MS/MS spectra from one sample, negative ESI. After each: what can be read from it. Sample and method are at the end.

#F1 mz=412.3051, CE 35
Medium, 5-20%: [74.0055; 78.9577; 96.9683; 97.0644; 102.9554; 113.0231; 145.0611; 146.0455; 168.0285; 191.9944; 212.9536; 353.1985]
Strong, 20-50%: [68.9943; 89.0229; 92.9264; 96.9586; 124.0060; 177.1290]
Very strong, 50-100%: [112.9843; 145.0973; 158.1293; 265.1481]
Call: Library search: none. No confident formula. By mass alone: 158.1293 C7H16N3O-, 145.0611 C5H9N2O3-. Eluted at 0.8 min.

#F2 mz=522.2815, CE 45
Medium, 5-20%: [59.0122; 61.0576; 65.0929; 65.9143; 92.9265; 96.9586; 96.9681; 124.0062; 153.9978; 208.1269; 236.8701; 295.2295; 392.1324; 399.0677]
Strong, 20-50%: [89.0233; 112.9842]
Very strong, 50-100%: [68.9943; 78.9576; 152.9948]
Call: Probably LPS 18:1, C24H46NO9P, as [M-H]-. Eluted at 0.8 min.

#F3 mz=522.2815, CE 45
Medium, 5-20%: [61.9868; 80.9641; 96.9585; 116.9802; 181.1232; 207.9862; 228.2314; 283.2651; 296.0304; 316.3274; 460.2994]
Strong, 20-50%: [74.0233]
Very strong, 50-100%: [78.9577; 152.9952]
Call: Ion formula probably C24H45NO9P-. The spectrum may be mixed. Eluted at 1.8 min.

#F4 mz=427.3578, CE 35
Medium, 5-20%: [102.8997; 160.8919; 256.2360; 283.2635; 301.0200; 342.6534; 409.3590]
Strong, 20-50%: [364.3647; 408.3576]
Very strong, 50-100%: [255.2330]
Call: The ion is C29H47O2-. Eluted at 3.1 min.

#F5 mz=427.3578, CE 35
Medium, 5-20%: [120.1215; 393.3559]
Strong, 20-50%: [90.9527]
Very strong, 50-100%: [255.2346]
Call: Ion formula probably C29H47O2-. Eluted at 3.5 min.

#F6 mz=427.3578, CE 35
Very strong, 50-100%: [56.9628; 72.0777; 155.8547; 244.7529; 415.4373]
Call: Ion formula probably C29H47O2-. A better scan would help confirm this. Much of the strong signal is not assigned to this ion. Eluted at 3.9 min.

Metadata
Species: Homo sapiens
MS platform: Thermo LTQ XL
Material: lung tissue
Sample: chromatography: Reversed phase; ACQUITY UPLC BEH C18 (50 x 2.1mm,1.7um)
Data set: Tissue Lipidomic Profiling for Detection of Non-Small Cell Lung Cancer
